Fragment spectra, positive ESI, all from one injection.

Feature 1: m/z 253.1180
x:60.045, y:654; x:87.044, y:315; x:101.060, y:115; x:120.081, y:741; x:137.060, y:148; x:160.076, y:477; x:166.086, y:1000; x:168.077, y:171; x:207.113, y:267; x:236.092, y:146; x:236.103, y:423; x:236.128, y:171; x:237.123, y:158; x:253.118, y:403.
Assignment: [M+H]+ of C12H16N2O4; a weak lead is Ser-phe, NC(CO)C(=O)NC(Cc1ccccc1)C(=O)O or something close to it. Estimated probability 0.50. RT = 0.9 min.
Fragment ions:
- 60.045 C2H6NO+
- 87.044 C4H7O2+
- 101.060 C5H9O2+
- 120.081 C8H10N+
- 137.060 C8H9O2+
- 160.076 C10H10NO+ loss of C2H7NO3
- 166.086 C9H12NO2+ loss of C3H5NO2
- 207.113 C11H15N2O2+ loss of CH2O2
- 236.092 C12H14NO4+ loss of NH3
- 253.118 precursor
Candidates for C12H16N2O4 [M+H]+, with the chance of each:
- Ser-phe, NC(CO)C(=O)NC(Cc1ccccc1)C(=O)O, p=50%
- other, p=50%

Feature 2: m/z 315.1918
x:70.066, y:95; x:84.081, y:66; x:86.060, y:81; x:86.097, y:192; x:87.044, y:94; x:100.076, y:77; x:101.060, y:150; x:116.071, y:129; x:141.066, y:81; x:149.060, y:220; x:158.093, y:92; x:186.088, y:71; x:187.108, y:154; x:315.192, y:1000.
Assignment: Best ion formula, uncertain: C15H27N2O5+. This ion alone may not settle the call. Estimated probability 0.75. RT = 0.9 min.
Fragment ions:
- 70.066 C4H8N+
- 84.081 C5H10N+
- 86.060 C4H8NO+
- 86.097 C5H12N+
- 87.044 C4H7O2+
- 100.076 C5H10NO+
- 101.060 C5H9O2+
- 116.071 C5H10NO2+
- 141.066 C6H9N2O2+
- 149.060 C9H9O2+
- 187.108 C8H15N2O3+
- 315.192 precursor

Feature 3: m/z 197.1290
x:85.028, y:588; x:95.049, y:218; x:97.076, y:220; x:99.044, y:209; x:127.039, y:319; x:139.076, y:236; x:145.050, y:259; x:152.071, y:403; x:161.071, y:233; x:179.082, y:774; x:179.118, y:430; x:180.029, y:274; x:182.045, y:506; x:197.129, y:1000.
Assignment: Precursor loses H2O to 179.118, C2H7N to 152.071. Low-mass fragments fit 152.071 C8H10NO2+, 139.076 C8H11O2+, 99.044 C5H7O2+, 97.076 C5H9N2+, 95.049 C6H7O+, 85.028 C4H5O2+. RT = 0.9 min

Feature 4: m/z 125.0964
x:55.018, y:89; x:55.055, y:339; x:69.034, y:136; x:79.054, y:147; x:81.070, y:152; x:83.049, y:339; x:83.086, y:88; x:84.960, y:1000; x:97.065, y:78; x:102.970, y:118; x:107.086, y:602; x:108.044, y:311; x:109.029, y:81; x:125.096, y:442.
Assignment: C8H13O+; most likely C8H12O as [M+H]+. No structure assigned. Estimated probability 0.76. RT = 0.9 min.
Fragment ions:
- 55.018 C3H3O+ loss of C5H10
- 55.055 C4H7+ loss of C4H6O
- 69.034 C4H5O+ loss of C4H8
- 79.054 C6H7+ loss of C2H6O
- 81.070 C6H9+ loss of C2H4O
- 83.049 C5H7O+ loss of C3H6
- 83.086 C6H11+ loss of C2H2O
- 97.065 C6H9O+ loss of C2H4
- 107.086 C8H11+ loss of H2O
- 125.096 precursor

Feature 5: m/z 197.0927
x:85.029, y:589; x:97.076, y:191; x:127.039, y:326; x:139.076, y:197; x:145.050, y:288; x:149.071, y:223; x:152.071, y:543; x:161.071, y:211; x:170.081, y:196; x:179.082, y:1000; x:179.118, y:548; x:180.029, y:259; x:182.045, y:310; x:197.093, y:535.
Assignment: Precursor loses H2O to 179.082, HCN to 170.081, 2 H2O to 161.071, CH3NO to 152.071. Low-mass fragments fit 170.081 C8H12NO3+, 152.071 C8H10NO2+, 139.076 C8H11O2+, 127.039 C6H7O3+, 97.076 C5H9N2+, 85.029 C4H5O2+. RT = 0.9 min

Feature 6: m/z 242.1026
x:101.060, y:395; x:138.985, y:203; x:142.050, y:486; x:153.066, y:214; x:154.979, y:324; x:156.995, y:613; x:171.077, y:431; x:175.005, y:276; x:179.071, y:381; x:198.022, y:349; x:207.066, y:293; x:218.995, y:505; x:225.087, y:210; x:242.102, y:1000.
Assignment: Best ion formula, uncertain: C11H16NO5+. Estimated probability 0.63. RT = 0.9 min.
Fragment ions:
- 101.060 C5H9O2+
- 142.050 C6H8NO3+
- 179.071 C10H11O3+ loss of CH5NO2
- 207.066 C11H11O4+ loss of H2O + NH3
- 242.102 precursor

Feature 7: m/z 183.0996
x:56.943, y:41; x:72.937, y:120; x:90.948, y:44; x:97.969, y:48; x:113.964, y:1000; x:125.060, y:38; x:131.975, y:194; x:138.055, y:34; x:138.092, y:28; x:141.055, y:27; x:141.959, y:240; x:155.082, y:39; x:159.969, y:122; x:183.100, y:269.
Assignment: Likely inorganic or metal-containing ion. Estimated probability 0.80. RT = 0.9 min

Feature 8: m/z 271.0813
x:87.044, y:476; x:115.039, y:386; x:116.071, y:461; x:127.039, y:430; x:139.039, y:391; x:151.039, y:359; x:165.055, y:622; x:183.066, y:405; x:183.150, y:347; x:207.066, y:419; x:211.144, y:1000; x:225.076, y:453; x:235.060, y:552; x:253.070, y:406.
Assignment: Precursor loses H2O to 253.070, 2 H2O to 235.060, CH2O2 to 225.076, CH2O2 + H2O to 207.066. Low-mass fragments fit 139.039 C7H7O3+, 127.039 C6H7O3+, 116.071 C5H10NO2+, 115.039 C5H7O3+, 87.044 C4H7O2+. RT = 0.9 min

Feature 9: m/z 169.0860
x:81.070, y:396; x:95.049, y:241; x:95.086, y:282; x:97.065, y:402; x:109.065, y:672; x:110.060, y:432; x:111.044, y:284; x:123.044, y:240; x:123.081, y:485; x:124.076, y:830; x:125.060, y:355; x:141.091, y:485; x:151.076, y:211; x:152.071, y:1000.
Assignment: C9H13O3+; most likely C9H12O3 as [M+H]+. No structure assigned. Estimated probability 0.87. RT = 0.9 min.
Fragment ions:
- 81.070 C6H9+ loss of C3H4O3
- 95.049 C6H7O+ loss of C3H6O2
- 95.086 C7H11+ loss of C2H2O3
- 97.065 C6H9O+ loss of C3H4O2
- 109.065 C7H9O+ loss of C2H4O2
- 111.044 C6H7O2+ loss of C3H6O
- 123.044 C7H7O2+ loss of C2H6O
- 123.081 C8H11O+ loss of CH2O2
- 125.060 C7H9O2+ loss of C2H4O
- 141.091 C8H13O2+ loss of CO
- 151.076 C9H11O2+ loss of H2O

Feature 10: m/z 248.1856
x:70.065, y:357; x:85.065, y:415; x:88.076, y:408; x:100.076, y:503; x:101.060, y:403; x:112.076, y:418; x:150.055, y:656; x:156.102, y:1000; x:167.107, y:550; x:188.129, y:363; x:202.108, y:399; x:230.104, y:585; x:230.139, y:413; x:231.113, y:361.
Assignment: The ion is C12H26NO4+. A better scan would help confirm this. RT = 0.9 min

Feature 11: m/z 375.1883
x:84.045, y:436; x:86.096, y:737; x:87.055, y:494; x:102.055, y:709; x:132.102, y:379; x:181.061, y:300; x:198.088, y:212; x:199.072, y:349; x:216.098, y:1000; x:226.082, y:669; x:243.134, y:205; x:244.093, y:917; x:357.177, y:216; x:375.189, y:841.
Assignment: [M+H]+ of C15H26N4O7; a weak lead is Asn-Glu-Ile, CCC(C)C(NC(=O)C(CCC(=O)O)NC(=O)C(N)CC(N)=O)C(=O)O or something close to it. Estimated probability 0.52. RT = 0.9 min.
Fragment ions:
- 84.045 C4H6NO+
- 86.096 C5H12N+
- 87.055 C3H7N2O+
- 102.055 C4H8NO2+
- 132.102 C6H14NO2+
- 181.061 C8H9N2O3+
- 198.088 C8H12N3O3+
- 199.072 C8H11N2O4+
- 216.098 C8H14N3O4+
- 226.082 C9H12N3O4+
- 243.134 C11H19N2O4+
- 244.093 C9H14N3O5+
- 357.177 C15H25N4O6+ loss of H2O
- 375.189 precursor
Candidates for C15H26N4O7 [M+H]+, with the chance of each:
- Asn-Glu-Ile, CCC(C)C(NC(=O)C(CCC(=O)O)NC(=O)C(N)CC(N)=O)C(=O)O, p=34%
- Asn-Glu-Leu, CC(C)CC(NC(=O)C(CCC(=O)O)NC(=O)C(N)CC(N)=O)C(=O)O, p=3%
- other, p=63%

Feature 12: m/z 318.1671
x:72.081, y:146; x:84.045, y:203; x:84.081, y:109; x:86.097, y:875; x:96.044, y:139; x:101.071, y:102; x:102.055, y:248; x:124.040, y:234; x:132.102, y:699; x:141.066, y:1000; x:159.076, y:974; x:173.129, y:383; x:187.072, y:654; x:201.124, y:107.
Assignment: [M+H]+ of C13H23N3O6; a weak lead is Gly-Glu-Leu, CC(C)CC(NC(=O)C(CCC(=O)O)NC(=O)CN)C(=O)O or something close to it. Class: Carboxylic acids and derivatives. Estimated probability 0.51. RT = 0.9 min.
Fragment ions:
- 72.081 C4H10N+
- 84.045 C4H6NO+
- 84.081 C5H10N+
- 86.097 C5H12N+
- 96.044 C5H6NO+
- 101.071 C4H9N2O+
- 102.055 C4H8NO2+
- 124.040 C6H6NO2+
- 132.102 C6H14NO2+
- 141.066 C6H9N2O2+
- 159.076 C6H11N2O3+
- 173.129 C8H17N2O2+
- 187.072 C7H11N2O4+
- 201.124 C9H17N2O3+
Candidates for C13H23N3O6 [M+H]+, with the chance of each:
- Gly-Glu-Leu, CC(C)CC(NC(=O)C(CCC(=O)O)NC(=O)CN)C(=O)O, p=33%
- Gly-Glu-Ile, CCC(C)C(NC(=O)C(CCC(=O)O)NC(=O)CN)C(=O)O, p=9%
- other, p=58%

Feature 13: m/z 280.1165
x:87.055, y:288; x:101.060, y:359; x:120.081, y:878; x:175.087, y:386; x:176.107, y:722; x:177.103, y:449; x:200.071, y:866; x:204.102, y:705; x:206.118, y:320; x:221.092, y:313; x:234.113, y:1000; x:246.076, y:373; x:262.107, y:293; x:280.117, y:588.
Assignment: Precursor loses H2O to 262.107. Low-mass fragments fit 120.081 C8H10N+, 101.060 C5H9O2+, 87.055 C3H7N2O+. Commonly read as 120.081 (phenylalanine immonium), though other structures fit. RT = 0.9 min

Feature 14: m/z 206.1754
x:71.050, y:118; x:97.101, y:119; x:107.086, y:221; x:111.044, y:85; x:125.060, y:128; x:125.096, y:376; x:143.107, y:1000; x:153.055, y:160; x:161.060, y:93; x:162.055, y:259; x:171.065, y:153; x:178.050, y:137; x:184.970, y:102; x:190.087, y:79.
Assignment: C10H24NO3+; most likely C10H20O3 as [M+NH4]+. No structure assigned. Estimated probability 0.83. RT = 0.9 min.
Fragment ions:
- 71.050 C4H7O+
- 97.101 C7H13+
- 107.086 C8H11+ loss of C2H13NO3
- 125.096 C8H13O+ loss of C2H11NO2
- 143.107 C8H15O2+ loss of C2H9NO

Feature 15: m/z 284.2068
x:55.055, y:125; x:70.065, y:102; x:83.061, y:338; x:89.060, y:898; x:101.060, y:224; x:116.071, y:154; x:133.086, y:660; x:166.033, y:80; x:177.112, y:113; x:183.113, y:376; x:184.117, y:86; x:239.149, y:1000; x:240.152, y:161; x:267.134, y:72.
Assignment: C12H30NO6+; most likely C12H26O6 as [M+NH4]+. No structure assigned. Class: Organooxygen compounds. A better scan would help confirm this. Estimated probability 0.86. RT = 0.9 min.
Fragment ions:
- 55.055 C4H7+
- 89.060 C4H9O2+
- 101.060 C5H9O2+
- 133.086 C6H13O3+
- 239.149 C10H23O6+ loss of C2H7N
Candidates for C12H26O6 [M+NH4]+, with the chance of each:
- 3,6,9,12,15-Pentaoxaheptadecan-1-ol, CCOCCOCCOCCOCCOCCO, p=49%
- other, p=51%

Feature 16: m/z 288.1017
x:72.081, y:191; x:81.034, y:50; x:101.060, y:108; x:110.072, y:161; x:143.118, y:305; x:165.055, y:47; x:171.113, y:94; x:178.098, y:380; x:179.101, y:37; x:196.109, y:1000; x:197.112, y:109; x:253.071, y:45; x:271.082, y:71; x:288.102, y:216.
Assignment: Tentative formulas, best first: C11H18N3O4S+ (76% of fragment height). Low-mass fragments fit 171.113 C8H15N2O2+, 143.118 C7H15N2O+, 110.072 C5H8N3+, 101.060 C5H9O2+, 81.034 C5H5O+, 72.081 C4H10N+. Commonly read as 110.072 (histidine immonium), though other structures fit. RT = 0.9 min

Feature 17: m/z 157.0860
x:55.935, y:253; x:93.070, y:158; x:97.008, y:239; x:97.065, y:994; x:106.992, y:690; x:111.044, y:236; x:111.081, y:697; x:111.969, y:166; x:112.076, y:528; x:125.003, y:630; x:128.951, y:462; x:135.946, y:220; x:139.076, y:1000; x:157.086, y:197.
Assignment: The ion is C8H13O3+. A better scan would help confirm this. RT = 0.9 min

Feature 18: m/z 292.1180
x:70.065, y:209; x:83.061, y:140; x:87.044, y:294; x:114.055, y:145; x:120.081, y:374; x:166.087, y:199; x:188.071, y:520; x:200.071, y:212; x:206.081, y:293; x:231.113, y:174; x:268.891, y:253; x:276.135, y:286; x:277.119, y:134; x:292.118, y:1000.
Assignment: Tentative formulas, best first: C15H18NO5+ (67% of fragment height). Top candidate: [M+H]+ of C15H17NO5. If C15H18NO5+: assigned ions: 206.081 C11H12NO3+, 200.071 C12H10NO2+, 188.071 C11H10NO2+, 166.087 C9H12NO2+, 120.081 C8H10N+, 114.055 C5H8NO2+, 87.044 C4H7O2+, 70.065 C4H8N+. RT = 0.9 min

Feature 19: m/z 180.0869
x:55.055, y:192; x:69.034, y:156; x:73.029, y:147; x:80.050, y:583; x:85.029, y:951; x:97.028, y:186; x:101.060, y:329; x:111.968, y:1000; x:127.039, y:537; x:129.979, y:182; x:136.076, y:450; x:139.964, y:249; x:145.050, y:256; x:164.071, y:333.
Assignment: The ion is C6H14NO5+. Estimated probability 0.96. RT = 1.0 min.
Fragment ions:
- 55.055 C4H7+
- 69.034 C4H5O+
- 73.029 C3H5O2+
- 85.029 C4H5O2+ loss of C2H9NO3
- 97.028 C5H5O2+ loss of CH9NO3
- 101.060 C5H9O2+ loss of CH5NO3
- 127.039 C6H7O3+ loss of 2 H2O + NH3
- 145.050 C6H9O4+ loss of H2O + NH3

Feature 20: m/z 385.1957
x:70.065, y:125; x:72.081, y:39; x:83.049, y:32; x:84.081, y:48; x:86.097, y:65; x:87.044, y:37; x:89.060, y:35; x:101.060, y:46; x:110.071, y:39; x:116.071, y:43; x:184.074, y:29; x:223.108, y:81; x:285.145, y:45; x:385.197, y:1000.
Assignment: Best ion formula, uncertain: C16H30N2NaO7+. This ion alone may not settle the call. Estimated probability 0.53. RT = 1.0 min.
Fragment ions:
- 70.065 C4H8N+
- 72.081 C4H10N+
- 83.049 C5H7O+
- 84.081 C5H10N+
- 86.097 C5H12N+
- 87.044 C4H7O2+
- 89.060 C4H9O2+
- 101.060 C5H9O2+
- 116.071 C5H10NO2+
- 285.145 C13H21N2O5+
- 385.197 precursor

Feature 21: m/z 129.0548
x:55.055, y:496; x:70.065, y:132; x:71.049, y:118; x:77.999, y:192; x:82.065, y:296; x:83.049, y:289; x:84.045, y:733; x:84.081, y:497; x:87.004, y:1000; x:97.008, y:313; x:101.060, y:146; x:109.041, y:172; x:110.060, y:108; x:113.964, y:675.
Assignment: Precursor loses CO to 101.060, CH2O2 to 83.049, C2H2O3 to 55.055. Low-mass fragments fit 101.060 C5H9O2+, 84.045 C4H6NO+, 83.049 C5H7O+, 71.049 C4H7O+, 55.055 C4H7+. Commonly read as 84.045 (glutamate or glutamine fragment), though other structures fit. RT = 1.0 min

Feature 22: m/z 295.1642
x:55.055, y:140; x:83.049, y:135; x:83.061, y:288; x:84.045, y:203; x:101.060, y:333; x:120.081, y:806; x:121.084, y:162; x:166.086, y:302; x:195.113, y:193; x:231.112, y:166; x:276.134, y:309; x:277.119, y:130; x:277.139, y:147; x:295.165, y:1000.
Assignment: Best ion formula, uncertain: C15H23N2O4+. A better scan would help confirm this. Estimated probability 0.66. RT = 1.0 min.
Fragment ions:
- 55.055 C4H7+
- 83.049 C5H7O+
- 83.061 C4H7N2+
- 84.045 C4H6NO+
- 101.060 C5H9O2+
- 120.081 C8H10N+
- 166.086 C9H12NO2+
- 195.113 C10H15N2O2+
- 231.112 C13H15N2O2+ loss of C2H8O2
- 295.165 precursor

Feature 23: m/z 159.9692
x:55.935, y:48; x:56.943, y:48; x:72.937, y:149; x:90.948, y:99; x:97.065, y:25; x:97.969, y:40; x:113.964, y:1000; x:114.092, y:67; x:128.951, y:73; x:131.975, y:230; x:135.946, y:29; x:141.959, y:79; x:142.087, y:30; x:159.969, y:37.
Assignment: Likely inorganic or metal-containing ion. Estimated probability 0.80. RT = 1.0 min

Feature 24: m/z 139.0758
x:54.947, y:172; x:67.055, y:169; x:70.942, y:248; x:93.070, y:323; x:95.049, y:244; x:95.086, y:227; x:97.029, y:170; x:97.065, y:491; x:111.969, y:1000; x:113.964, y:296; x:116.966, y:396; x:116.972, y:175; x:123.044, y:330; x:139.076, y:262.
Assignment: Best ion formula, uncertain: C8H11O2+. A better scan would help confirm this. RT = 1.0 min

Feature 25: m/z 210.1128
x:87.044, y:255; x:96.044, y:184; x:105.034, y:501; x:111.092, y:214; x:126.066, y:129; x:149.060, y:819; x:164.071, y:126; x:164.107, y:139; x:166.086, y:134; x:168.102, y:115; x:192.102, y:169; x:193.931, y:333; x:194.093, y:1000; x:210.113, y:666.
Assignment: The ion is C11H16NO3+. Estimated probability 0.99. RT = 1.0 min.
Fragment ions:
- 87.044 C4H7O2+
- 96.044 C5H6NO+
- 105.034 C7H5O+
- 149.060 C9H9O2+ loss of C2H7NO
- 164.071 C9H10NO2+ loss of C2H6O
- 164.107 C10H14NO+ loss of CH2O2
- 166.086 C9H12NO2+ loss of C2H4O
- 168.102 C9H14NO2+ loss of C2H2O
- 192.102 C11H14NO2+ loss of H2O
- 210.113 precursor

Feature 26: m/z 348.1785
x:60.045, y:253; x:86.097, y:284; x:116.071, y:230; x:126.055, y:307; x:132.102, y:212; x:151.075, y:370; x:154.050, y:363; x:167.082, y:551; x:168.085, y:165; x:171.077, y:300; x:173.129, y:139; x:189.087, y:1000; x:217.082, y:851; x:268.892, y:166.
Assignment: Low-mass fragments fit 173.129 C8H17N2O2+, 171.077 C7H11N2O3+, 167.082 C8H11N2O2+, 154.050 C7H8NO3+, 132.102 C6H14NO2+, 126.055 C6H8NO2+, 116.071 C5H10NO2+, 86.097 C5H12N+, 60.045 C2H6NO+. Commonly read as 86.097 (leucine or isoleucine immonium), though other structures fit. RT = 1.0 min

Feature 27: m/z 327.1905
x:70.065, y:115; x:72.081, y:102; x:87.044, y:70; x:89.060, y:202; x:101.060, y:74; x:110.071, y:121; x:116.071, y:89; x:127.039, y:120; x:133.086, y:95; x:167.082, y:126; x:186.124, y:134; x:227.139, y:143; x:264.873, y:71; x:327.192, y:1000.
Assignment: C16H27N2O5+; most likely C16H26N2O5 as [M+H]+. No structure assigned. A better scan would help confirm this. Estimated probability 0.73. RT = 1.0 min.
Fragment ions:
- 70.065 C4H8N+
- 72.081 C4H10N+
- 87.044 C4H7O2+
- 89.060 C4H9O2+
- 101.060 C5H9O2+
- 116.071 C5H10NO2+
- 127.039 C6H7O3+
- 133.086 C6H13O3+
- 167.082 C8H11N2O2+
- 227.139 C11H19N2O3+
- 327.192 precursor
Candidates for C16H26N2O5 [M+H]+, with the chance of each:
- CC(C)(C)OC(=O)N1CCCC(C(=O)N2CCCC2C(=O)O)C1, p=31%
- other, p=69%

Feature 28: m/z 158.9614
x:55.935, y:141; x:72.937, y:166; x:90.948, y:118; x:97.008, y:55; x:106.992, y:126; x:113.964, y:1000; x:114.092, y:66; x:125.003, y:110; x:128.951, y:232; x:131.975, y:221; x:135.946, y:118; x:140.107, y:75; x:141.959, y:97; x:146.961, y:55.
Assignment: Likely inorganic or metal-containing ion. Estimated probability 0.80. RT = 1.0 min

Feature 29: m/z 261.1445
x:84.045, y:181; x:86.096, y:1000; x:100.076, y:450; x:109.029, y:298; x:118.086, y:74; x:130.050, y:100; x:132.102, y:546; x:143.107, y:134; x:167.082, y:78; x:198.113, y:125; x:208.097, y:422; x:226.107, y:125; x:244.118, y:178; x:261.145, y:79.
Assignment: [M+H]+ of C11H20N2O5; a weak lead is gamma-Glutamylleucine, CC(C)CC(NC(=O)CCC(N)C(=O)O)C(=O)O or something close to it. Estimated probability 0.60. RT = 1.0 min.
Fragment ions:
- 84.045 C4H6NO+
- 86.096 C5H12N+
- 100.076 C5H10NO+
- 109.029 C6H5O2+
- 118.086 C5H12NO2+
- 130.050 C5H8NO3+
- 132.102 C6H14NO2+
- 143.107 C8H15O2+
- 167.082 C8H11N2O2+ loss of C3H10O3
- 198.113 C10H16NO3+ loss of CH5NO2
- 208.097 C11H14NO3+ loss of 2 H2O + NH3
- 226.107 C11H16NO4+ loss of H2O + NH3
- 244.118 C11H18NO5+ loss of NH3
- 261.145 precursor
Candidates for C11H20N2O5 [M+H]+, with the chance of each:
- gamma-Glutamylleucine, CC(C)CC(NC(=O)CCC(N)C(=O)O)C(=O)O, p=25%
- gamma-Glu-Ile, CCC(C)C(NC(=O)CCC(N)C(=O)O)C(=O)O, p=7%
- other, p=68%

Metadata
Source: Homo sapiens
Acquired on: Q Exactive
Study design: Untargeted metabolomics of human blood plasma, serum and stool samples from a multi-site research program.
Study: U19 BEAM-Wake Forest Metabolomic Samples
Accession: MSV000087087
